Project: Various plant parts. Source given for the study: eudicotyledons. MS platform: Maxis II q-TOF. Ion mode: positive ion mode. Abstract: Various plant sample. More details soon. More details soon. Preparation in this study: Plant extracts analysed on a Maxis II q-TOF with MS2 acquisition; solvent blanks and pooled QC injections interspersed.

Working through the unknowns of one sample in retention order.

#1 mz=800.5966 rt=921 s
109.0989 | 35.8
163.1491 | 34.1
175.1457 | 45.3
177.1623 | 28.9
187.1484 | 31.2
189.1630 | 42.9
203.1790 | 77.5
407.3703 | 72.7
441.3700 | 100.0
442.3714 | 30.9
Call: Best ion formula, uncertain: C48H82NO8+. (p = 0.80).
Assigned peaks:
  177.1623 C13H21+
  187.1484 C14H19+
  189.1630 C14H21+
  203.1790 C15H23+
  441.3700 C30H49O2+

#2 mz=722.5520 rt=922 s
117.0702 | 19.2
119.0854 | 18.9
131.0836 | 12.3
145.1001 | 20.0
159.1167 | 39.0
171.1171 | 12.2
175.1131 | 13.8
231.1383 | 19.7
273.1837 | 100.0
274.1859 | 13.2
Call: Best ion formula, uncertain: C42H76NO8+. (p = 0.57).
Assigned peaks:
  117.0702 C9H9+
  119.0854 C9H11+
  171.1171 C13H15+
  231.1383 C15H19O2+
  273.1837 C18H25O2+

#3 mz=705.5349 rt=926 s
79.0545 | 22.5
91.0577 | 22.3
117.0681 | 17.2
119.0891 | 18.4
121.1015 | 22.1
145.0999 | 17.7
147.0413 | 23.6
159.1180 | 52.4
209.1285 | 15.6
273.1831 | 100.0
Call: Fragments with one fitting formula: 79.0545 C6H7+. Formula: undetermined. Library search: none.

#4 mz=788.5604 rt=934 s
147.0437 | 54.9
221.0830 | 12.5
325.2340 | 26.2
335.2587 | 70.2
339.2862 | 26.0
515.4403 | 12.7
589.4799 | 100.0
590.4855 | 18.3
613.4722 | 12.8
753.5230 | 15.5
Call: Formula: undetermined. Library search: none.

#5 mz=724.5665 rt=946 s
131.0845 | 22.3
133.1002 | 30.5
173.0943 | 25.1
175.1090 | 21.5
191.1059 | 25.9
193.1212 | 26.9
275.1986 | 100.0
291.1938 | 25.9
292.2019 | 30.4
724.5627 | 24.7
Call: Fragments with one fitting formula: 131.0845 C10H11+. Formula: undetermined. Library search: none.

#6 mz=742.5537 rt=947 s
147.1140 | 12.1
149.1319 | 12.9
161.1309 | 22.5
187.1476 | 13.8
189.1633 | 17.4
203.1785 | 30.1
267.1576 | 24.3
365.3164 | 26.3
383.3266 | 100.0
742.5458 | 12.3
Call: Fragments with one fitting formula: 149.1319 C11H17+. Formula: undetermined. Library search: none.

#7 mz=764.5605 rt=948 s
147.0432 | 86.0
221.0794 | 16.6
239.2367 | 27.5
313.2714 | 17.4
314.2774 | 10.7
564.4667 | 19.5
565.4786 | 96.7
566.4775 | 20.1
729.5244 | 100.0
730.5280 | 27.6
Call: Neutral losses: H2O + NH3 to 729.5244. Formula: undetermined. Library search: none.

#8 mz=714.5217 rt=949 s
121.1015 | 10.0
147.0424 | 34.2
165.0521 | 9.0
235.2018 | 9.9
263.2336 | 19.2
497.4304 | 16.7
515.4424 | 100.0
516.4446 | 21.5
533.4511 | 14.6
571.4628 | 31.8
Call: Formula: undetermined. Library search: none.

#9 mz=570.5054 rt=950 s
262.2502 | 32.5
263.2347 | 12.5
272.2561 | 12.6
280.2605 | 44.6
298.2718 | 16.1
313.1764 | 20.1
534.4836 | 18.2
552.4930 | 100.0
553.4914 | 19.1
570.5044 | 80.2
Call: Best ion formula, uncertain: C34H68NO5+. This scan alone may not settle the call.

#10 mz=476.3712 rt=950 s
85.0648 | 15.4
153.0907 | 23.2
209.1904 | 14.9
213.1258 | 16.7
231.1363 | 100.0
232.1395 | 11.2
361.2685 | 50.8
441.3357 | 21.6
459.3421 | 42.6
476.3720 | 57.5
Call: Best ion formula, uncertain: C29H50NO4+. (p = 0.51).
Assigned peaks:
  85.0648 C5H9O+
  153.0907 C9H13O2+
  209.1904 C14H25O+
  213.1258 C15H17O+
  231.1363 C15H19O2+
  441.3357 C29H45O3+ (H2O + NH3 lost)
  476.3720 C29H50NO4+ (precursor)

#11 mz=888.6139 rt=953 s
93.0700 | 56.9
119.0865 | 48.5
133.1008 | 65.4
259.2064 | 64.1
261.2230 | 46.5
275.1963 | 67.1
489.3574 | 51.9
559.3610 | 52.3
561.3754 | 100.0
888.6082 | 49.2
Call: Best ion formula, uncertain: C51H86NO11+. (p = 0.54).
Assigned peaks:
  93.0700 C7H9+
  259.2064 C18H27O+
  489.3574 C30H49O5+
  559.3610 C33H51O7+
  561.3754 C33H53O7+
  888.6082 C51H86NO11+ (precursor)

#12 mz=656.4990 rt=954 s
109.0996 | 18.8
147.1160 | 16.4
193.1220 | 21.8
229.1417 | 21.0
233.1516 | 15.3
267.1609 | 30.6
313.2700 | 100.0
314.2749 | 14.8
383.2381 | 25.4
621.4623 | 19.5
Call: Neutral losses: H2O + NH3 to 621.4623. Formula: undetermined. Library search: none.

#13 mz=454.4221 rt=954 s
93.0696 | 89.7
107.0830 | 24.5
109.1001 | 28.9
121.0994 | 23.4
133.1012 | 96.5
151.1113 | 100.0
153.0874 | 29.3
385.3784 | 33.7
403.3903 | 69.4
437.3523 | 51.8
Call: Formula candidates: C28H56NO3+ (score 0.69, explains 49%). If right, neutral C28H55NO3, [M+H]+. Assuming C28H56NO3+: fragment formulas: 151.1113 C10H15O+, 109.1001 C8H13+, 93.0696 C7H9+. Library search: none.

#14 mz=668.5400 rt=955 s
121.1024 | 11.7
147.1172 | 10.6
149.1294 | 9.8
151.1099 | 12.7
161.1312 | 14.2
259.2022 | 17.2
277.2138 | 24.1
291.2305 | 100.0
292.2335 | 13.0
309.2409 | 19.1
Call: Formula: undetermined. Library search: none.

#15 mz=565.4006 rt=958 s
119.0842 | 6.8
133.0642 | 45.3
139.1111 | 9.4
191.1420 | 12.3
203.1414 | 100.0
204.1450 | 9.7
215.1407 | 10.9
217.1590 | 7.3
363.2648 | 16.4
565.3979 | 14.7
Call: [M+H]+ of C40H52O2, probably Canthaxanthin (Euglenanone), CC(C=CC=C(C)C=CC1=C(C)C(=O)CCC1(C)C)=CC=CC=C(C)C=CC=C(C)C=CC1=C(C)C(=O)CCC1(C)C. (p = 0.70).
Ranked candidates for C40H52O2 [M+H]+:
  0.70 Canthaxanthin (Euglenanone), CC(C=CC=C(C)C=CC1=C(C)C(=O)CCC1(C)C)=CC=CC=C(C)C=CC=C(C)C=CC1=C(C)C(=O)CCC1(C)C
  0.05 CC(C=CC=C(C)C=CC1=CC(=O)C(C)CC1(C)C)=CC=CC=C(C)C=CC=C(C)C=CC1=C(C)C(=O)CCC1(C)C
  0.03 CC(C=CC=C(C)C=CC1=C(C)C(=O)CCC1(C)C)=CC=CC=C(C)C=CC=C(C)C=CC1C=C(C)C(=O)CC1(C)C
  0.22 none of these
Assigned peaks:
  119.0842 C9H11+
  133.0642 C9H9O+
  139.1111 C9H15O+ (*C1=C(C)C(=O)CCC1(C)C)
  191.1420 C13H19O+
  203.1414 C14H19O+ (*C=C(C)C=CC1=C(C)C(=O)CCC1(C)C)
  217.1590 C15H21O+
  565.3979 C40H53O2+ (precursor)

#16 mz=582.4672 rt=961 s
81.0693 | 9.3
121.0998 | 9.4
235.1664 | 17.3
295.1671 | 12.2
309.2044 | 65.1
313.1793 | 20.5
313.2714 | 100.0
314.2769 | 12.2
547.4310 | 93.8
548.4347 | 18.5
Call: Best ion formula, uncertain: C34H64NO6+. This scan alone may not settle the call. (p = 0.59).
Assigned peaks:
  81.0693 C6H9+
  295.1671 C20H23O2+
  309.2044 C18H29O4+
  313.1793 C20H25O3+
  313.2714 C19H37O3+
  547.4310 C34H59O5+ (H2O + NH3 lost)

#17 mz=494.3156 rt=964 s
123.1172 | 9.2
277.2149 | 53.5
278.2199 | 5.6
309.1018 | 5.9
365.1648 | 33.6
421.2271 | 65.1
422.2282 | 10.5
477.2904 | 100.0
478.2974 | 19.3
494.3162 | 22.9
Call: Neutral losses: NH3 to 477.2904. Fragments with one fitting formula: 123.1172 C9H15+. Formula: undetermined. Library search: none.

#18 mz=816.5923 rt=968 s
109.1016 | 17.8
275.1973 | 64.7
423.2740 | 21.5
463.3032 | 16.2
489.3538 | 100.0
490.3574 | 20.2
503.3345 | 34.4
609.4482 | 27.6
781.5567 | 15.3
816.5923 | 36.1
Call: Neutral losses: H2O + NH3 to 781.5567. Fragments with one fitting formula: 109.1016 C8H13+. Formula: undetermined. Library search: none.

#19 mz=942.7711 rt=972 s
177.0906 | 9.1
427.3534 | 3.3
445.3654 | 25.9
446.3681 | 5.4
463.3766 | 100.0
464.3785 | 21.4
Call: C58H104NO8+; most likely C29H50O4 as [2M+NH4]+. No structure assigned. This ion alone may not settle the call. (p = 0.81).
Assigned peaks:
  177.0906 C11H13O2+
  445.3654 C29H49O3+
  463.3766 C29H51O4+

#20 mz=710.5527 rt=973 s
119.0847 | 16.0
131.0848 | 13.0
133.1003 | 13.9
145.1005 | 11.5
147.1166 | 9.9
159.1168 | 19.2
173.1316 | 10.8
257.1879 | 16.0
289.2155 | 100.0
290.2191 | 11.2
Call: Formula candidates: C41H76NO8+ (score 0.69, explains 87%). If right, neutral C41H75NO8, [M+H]+. Assuming C41H76NO8+: fragments: 289.2155 C19H29O2+, 257.1879 C18H25O+, 173.1316 C13H17+, 131.0848 C10H11+, 119.0847 C9H11+. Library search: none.

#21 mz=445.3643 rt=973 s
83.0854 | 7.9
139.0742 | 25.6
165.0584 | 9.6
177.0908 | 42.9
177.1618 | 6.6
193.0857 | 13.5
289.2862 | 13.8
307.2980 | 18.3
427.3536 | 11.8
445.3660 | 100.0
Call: The ion is C29H49O3+. This scan alone may not settle the call. (p = 0.96).
Assigned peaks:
  83.0854 C6H11+
  139.0742 C8H11O2+
  177.0908 C11H13O2+
  193.0857 C11H13O3+
  307.2980 C21H39O+
  427.3536 C29H47O2+ (H2O lost)
  445.3660 C29H49O3+ (precursor)

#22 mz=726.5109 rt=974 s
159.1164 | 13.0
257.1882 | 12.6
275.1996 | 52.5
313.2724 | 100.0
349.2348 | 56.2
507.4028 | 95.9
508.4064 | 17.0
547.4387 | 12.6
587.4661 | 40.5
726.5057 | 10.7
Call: Formula: undetermined. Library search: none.

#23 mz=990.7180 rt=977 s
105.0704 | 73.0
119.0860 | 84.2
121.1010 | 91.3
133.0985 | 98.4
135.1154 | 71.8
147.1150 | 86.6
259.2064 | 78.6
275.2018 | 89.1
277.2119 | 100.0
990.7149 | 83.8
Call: Best ion formula, uncertain: C57H100NO12+.

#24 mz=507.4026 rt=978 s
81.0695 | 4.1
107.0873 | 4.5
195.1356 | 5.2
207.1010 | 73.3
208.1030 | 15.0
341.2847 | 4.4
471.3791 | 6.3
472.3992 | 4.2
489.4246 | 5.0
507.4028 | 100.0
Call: Best ion formula, uncertain: C31H55O5+. This scan alone may not settle the call. (p = 0.78).
Assigned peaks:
  81.0695 C6H9+
  207.1010 C12H15O3+
  471.3791 C31H51O3+ (2 H2O lost)
  507.4028 C31H55O5+ (precursor)

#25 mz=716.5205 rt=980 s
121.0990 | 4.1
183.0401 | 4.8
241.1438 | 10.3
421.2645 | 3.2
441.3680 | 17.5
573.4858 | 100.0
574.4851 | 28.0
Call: [M+NH4]+ of C39H71O8P; a weak lead is CCC=CCC=CCC=CCCCCCCCC(=O)OC(COC(=O)CCCCCCCCCCCCCCC)COP(=O)(O)OCC or something close to it. Class: Glycerophospholipids. (p = 0.53).
Ranked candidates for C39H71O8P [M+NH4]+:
  0.53 CCC=CCC=CCC=CCCCCCCCC(=O)OC(COC(=O)CCCCCCCCCCCCCCC)COP(=O)(O)OCC
  0.04 CCC=CCC=CCC=CCCCCCCCC(=O)OCC(COP(=O)(O)OCC)OC(=O)CCCCCCCCCCCCCCC (in silico)
  0.43 none of these
Assigned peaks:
  183.0401 C5H12O5P+
  241.1438 C13H21O4+
  573.4858 C37H65O4+

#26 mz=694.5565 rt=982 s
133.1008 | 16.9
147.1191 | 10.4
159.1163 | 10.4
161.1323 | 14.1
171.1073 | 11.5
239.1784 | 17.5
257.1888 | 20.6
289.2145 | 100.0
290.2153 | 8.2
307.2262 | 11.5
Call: Formula: undetermined. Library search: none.

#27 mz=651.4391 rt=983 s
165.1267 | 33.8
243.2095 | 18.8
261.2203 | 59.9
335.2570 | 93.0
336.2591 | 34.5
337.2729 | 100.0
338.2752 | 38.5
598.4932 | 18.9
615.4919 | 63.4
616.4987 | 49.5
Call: Formula: undetermined. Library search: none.

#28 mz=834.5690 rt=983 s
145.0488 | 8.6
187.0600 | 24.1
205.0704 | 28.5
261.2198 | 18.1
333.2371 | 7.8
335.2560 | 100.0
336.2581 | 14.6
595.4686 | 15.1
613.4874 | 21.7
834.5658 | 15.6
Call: Formula: undetermined. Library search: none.

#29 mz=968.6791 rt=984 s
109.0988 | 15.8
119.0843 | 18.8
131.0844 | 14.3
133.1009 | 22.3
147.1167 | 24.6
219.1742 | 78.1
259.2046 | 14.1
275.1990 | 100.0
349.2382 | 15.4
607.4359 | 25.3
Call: Fragments with one fitting formula: 131.0844 C10H11+. Formula: undetermined. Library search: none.

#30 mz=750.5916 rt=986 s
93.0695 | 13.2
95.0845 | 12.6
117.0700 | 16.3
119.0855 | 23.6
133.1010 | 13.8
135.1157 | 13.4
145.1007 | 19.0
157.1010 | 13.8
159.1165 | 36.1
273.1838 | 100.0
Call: Fragments with one fitting formula: 157.1010 C12H13+, 119.0855 C9H11+, 117.0700 C9H9+, 95.0845 C7H11+, 93.0695 C7H9+. Formula: undetermined. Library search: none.

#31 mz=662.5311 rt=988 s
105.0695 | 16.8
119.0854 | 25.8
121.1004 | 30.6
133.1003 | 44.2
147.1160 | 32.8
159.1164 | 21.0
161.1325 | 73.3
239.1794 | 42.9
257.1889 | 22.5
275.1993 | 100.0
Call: C40H72NO6+; most likely C40H68O6 as [M+NH4]+. No structure assigned. (p = 0.72).
Assigned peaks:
  105.0695 C8H9+
  119.0854 C9H11+
  239.1794 C18H23+
  257.1889 C18H25O+
  275.1993 C18H27O2+

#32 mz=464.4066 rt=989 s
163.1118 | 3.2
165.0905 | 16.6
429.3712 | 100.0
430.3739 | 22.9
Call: C29H54NO3+; most likely C29H50O3 as [M+NH4]+. No structure assigned. Class: Prenol lipids. (p = 0.84).
Ranked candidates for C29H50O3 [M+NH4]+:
  0.30 Tocopherylquinone, CC1=C(C)C(=O)C(CCC(C)(O)CCCC(C)CCCC(C)CCCC(C)C)=C(C)C1=O
  0.17 Cc1c(C)c2c(c(C)c1O)CCC(C)(CCCC(C)CCCC(C)CCCC(C)(C)O)O2
  0.16 Cc1c(O)c(C)c2c(c1CO)OC(C)(CCCC(C)CCCC(C)CCCC(C)C)CC2
  0.08 CCCCCCCCCCCCCCCCC(C)(O)CCC1=C(C)C(=O)C(C)=C(C)C1=O
  0.29 none of these
Assigned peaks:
  165.0905 C10H13O2+
  429.3712 C29H49O2+ (H2O + NH3 lost)

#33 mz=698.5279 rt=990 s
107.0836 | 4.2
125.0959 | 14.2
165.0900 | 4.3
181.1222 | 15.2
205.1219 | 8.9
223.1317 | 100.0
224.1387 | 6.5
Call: Fragments with one fitting formula: 125.0959 C8H13O+. Formula candidates: C43H72NO6+ (score 0.21, explains 83%). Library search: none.

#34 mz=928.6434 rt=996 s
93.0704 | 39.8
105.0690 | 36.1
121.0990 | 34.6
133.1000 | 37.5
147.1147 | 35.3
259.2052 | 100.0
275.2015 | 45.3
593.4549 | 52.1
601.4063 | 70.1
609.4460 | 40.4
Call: Best ion formula, uncertain: C54H90NO11+. (p = 0.54).
Assigned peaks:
  93.0704 C7H9+
  105.0690 C8H9+
  259.2052 C18H27O+
  593.4549 C39H61O4+
  601.4063 C36H57O7+
  609.4460 C39H61O5+
